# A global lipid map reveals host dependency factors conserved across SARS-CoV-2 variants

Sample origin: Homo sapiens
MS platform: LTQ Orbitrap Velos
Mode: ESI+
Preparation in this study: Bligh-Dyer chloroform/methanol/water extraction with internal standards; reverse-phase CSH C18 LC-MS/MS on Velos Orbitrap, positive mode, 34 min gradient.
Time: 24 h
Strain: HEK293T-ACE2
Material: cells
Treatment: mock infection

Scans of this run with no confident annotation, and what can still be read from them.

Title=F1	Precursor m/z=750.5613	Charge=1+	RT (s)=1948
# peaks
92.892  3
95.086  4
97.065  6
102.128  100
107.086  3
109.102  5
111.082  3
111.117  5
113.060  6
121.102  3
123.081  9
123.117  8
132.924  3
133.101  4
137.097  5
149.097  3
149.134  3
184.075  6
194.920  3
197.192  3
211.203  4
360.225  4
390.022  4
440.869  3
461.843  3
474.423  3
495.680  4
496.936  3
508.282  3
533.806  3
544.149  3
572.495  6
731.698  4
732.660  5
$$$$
Low-mass fragments fit 137.097 C9H13O+, 123.117 C9H15+, 123.081 C8H11O+, 113.060 C6H9O2+, 109.102 C8H13+, 102.128 C6H16N+, 97.065 C6H9O+. No confident formula. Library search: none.

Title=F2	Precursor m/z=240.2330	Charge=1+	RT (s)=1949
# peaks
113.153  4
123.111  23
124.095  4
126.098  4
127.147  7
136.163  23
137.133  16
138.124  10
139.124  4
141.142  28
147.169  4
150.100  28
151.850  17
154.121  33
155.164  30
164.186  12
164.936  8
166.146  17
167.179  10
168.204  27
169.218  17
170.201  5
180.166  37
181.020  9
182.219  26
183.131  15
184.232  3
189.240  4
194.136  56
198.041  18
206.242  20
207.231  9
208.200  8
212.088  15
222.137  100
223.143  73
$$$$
Best ion formula, uncertain: C15H30NO+. Much of the strong signal is not assigned to this ion.

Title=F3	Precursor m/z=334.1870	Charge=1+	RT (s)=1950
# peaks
95.086  11 <C7H11+>
97.065  18 <C6H9O+>
99.045  16 <C5H7O2+>
101.060  27 <C5H9O2+>
113.060  19 <C6H9O2+>
115.076  17 <C6H11O2+>
122.097  20
123.081  37 <C8H11O+>
131.070  18 <C6H11O3+>
137.096  17 <C9H13O+ loss of C6H15NO6>
138.092  29
145.048  9
162.129  11 <C11H16N+ loss of C4H12O7>
164.107  10 <C10H14NO+ loss of C5H14O6>
169.088  11
180.103  30 <C10H14NO2+ loss of C5H14O5>
186.992  9
198.171  9
209.012  9
209.958  9
218.156  10
248.975  8
274.183  21
283.022  10
316.158  13
316.193  100
316.230  59
316.265  12
316.302  23
$$$$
Best ion formula, uncertain: C15H28NO7+. This spectrum alone may not be enough to confirm it.

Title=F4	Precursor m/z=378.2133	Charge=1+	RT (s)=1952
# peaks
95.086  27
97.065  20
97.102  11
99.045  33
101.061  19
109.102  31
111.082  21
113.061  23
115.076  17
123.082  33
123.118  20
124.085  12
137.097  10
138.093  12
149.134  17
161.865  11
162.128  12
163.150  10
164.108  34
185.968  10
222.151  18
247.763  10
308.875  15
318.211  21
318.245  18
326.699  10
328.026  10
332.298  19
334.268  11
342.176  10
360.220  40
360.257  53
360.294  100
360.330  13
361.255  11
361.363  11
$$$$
Low-mass fragments fit 164.108 C10H14NO+, 162.128 C11H16N+, 149.134 C11H17+, 137.097 C9H13O+, 123.118 C9H15+, 123.082 C8H11O+, 115.076 C6H11O2+, 113.061 C6H9O2+, 111.082 C7H11O+, 109.102 C8H13+, 101.061 C5H9O2+, 99.045 C5H7O2+, 97.102 C7H13+, 97.065 C6H9O+, 95.086 C7H11+. No confident formula. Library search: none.

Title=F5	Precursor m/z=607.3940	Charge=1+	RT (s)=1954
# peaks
97.101  2
109.101  4 <C8H13+>
123.042  2
123.081  2
123.117  3
137.133  3
181.086  3
383.142  2
439.205  22 <C26H32O4P+ loss of C12H24>
495.268  100 <C30H40O4P+ loss of C8H16>
551.332  30 <C34H48O4P+ loss of C4H8>
$$$$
C38H56O4P+; most likely C38H55O4P as [M+H]+. No structure assigned.
Chance of each structure for C38H55O4P [M+H]+: CC(C)(C)c1ccc(OP(=O)(Oc2ccc(C(C)(C)C)cc2C(C)(C)C)Oc2ccc(C(C)(C)C)cc2C(C)(C)C)cc1 (in silico): 0.16; (2-tert-butylphenyl) bis(2,4-ditert-butylphenyl) phosphate, CC(C)(C)c1ccc(OP(=O)(Oc2ccccc2C(C)(C)C)Oc2ccc(C(C)(C)C)cc2C(C)(C)C)c(C(C)(C)C)c1: 0.04; something else: 0.80

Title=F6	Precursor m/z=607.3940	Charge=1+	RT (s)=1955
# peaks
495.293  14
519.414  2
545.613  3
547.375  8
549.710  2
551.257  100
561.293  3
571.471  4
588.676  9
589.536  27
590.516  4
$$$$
Best ion formula, uncertain: C38H56O4P+. This scan alone may not settle the call. Much of the strong signal is not assigned to this ion.

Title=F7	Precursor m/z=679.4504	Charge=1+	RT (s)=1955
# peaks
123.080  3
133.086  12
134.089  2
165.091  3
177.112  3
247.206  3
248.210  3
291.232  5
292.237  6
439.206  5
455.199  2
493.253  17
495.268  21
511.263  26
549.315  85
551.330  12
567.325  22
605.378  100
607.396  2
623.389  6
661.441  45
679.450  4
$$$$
Mass differences fit H2O to 661.441. Low-mass fragments fit 133.086 C6H13O3+. Ranked ion formulas (unconfirmed): C44H59N2O4+ (90% of fragment height). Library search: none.

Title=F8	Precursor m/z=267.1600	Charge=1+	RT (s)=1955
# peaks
95.086  7 <C7H11+ loss of C8H12O4>
97.065  6 <C6H9O+ loss of C9H14O3>
109.065  18 <C7H9O+ loss of C8H14O3>
109.101  11 <C8H13+ loss of C7H10O4>
113.060  8 <C6H9O2+ loss of C9H14O2>
119.086  5 <C9H11+ loss of C6H12O4>
121.102  23 <C9H13+ loss of C6H10O4>
123.081  52 <C8H11O+ loss of C7H12O3>
123.117  7 <C9H15+ loss of C6H8O4>
125.096  11 <C8H13O+ loss of C7H10O3>
135.081  8 <C9H11O+ loss of C6H12O3>
137.097  9 <C9H13O+ loss of C6H10O3>
139.113  5 <C9H15O+ loss of C6H8O3>
141.092  5 <C8H13O2+ loss of C7H10O2>
143.107  8 <C8H15O2+ loss of C7H8O2>
147.118  6 <C11H15+ loss of C4H8O4>
149.097  6 <C10H13O+ loss of C5H10O3>
161.133  12 <C12H17+ loss of C3H6O4>
163.112  15 <C11H15O+ loss of C4H8O3>
169.087  97 <C9H13O3+ loss of C6H10O>
171.103  7 <C9H15O3+ loss of C6H8O>
185.133  9 <C14H17+ loss of CH6O4>
189.128  8 <C13H17O+ loss of C2H6O3>
191.108  6 <C12H15O2+ loss of C3H8O2>
193.171  100
203.143  14 <C14H19O+ loss of CH2O2 + H2O>
207.139  5 <C13H19O2+ loss of C2H4O2>
209.081  5 <C11H13O4+ loss of C4H10>
209.117  10 <C12H17O3+ loss of C3H6O>
221.118  5 <C13H17O3+ loss of C2H6O>
221.154  9 <C14H21O2+ loss of CH2O2>
231.138  7 <C15H19O2+ loss of 2 H2O>
249.151  7
249.163  5
249.199  16
249.235  6
$$$$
C15H23O4+; most likely C15H22O4 as [M+H]+. No structure assigned.

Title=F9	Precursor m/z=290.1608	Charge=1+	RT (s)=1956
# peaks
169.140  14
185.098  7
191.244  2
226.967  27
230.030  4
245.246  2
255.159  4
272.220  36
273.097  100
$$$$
Ion formula C13H24NO6+; adduct and structure open. This scan alone may not settle the call. Much of the strong signal is not assigned to this ion.

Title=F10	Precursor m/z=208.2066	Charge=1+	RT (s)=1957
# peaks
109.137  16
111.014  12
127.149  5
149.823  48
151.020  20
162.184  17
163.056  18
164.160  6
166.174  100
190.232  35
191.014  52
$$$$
Best ion formula, uncertain: C14H26N+. Much of the strong signal is not assigned to this ion.

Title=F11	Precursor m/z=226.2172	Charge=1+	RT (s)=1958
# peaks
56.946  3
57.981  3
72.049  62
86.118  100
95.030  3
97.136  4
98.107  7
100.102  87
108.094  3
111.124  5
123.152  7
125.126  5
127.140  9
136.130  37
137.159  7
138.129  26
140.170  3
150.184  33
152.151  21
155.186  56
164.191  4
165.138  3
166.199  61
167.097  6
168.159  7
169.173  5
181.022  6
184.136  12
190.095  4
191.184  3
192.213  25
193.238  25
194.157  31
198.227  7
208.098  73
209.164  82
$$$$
Best ion formula, uncertain: C14H28NO+. This scan alone may not settle the call. Much of the strong signal is not assigned to this ion.

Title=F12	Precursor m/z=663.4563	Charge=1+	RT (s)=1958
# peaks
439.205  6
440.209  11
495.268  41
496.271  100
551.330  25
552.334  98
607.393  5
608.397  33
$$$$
Likely Tris(2,4-di-tert-butylphenyl)phosphate, CC(C)(C)c1ccc(OP(=O)(Oc2ccc(C(C)(C)C)cc2C(C)(C)C)Oc2ccc(C(C)(C)C)cc2C(C)(C)C)c(C(C)(C)C)c1 (C42H63O4P, [M+H]+).

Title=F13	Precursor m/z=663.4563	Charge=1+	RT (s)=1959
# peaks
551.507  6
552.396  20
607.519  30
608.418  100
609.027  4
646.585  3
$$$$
Likely Tris(2,4-di-tert-butylphenyl)phosphate, CC(C)(C)c1ccc(OP(=O)(Oc2ccc(C(C)(C)C)cc2C(C)(C)C)Oc2ccc(C(C)(C)C)cc2C(C)(C)C)c(C(C)(C)C)c1 (C42H63O4P, [M+H]+). Likely class: Organic phosphoric acids and derivatives. This scan alone may not settle the call.
Chance of each structure for C42H63O4P [M+H]+: Tris(2,4-di-tert-butylphenyl)phosphate, CC(C)(C)c1ccc(OP(=O)(Oc2ccc(C(C)(C)C)cc2C(C)(C)C)Oc2ccc(C(C)(C)C)cc2C(C)(C)C)c(C(C)(C)C)c1: 0.77; something else: 0.23

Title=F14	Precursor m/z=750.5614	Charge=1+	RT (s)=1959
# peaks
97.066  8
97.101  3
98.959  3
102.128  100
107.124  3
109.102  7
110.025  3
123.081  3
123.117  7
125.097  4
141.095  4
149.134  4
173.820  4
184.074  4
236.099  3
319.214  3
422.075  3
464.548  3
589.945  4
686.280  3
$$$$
Low-mass fragments fit 123.117 C9H15+, 109.102 C8H13+, 102.128 C6H16N+, 97.066 C6H9O+. No confident formula. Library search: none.

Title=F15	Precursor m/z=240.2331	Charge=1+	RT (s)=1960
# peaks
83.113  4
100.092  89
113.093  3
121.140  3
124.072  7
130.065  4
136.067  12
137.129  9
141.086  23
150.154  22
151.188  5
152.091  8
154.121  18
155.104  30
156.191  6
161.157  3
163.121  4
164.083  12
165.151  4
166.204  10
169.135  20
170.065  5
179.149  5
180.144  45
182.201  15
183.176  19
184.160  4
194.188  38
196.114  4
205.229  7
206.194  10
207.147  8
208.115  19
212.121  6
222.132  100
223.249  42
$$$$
Best ion formula, uncertain: C15H30NO+. This scan alone may not settle the call. Much of the strong signal is not assigned to this ion.
